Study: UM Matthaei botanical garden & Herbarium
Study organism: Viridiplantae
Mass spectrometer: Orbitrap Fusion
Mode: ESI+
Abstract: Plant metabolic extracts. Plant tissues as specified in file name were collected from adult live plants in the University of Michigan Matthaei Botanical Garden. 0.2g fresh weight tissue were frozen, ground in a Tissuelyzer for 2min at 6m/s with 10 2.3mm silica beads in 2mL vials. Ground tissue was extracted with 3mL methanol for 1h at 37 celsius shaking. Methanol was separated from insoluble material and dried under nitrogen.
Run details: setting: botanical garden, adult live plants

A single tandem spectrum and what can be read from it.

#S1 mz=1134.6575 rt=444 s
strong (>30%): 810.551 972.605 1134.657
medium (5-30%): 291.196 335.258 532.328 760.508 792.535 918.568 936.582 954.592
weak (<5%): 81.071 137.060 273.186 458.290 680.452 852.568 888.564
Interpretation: Neutral losses: C6H10O5 to 972.605, C12H20O10 to 810.551.
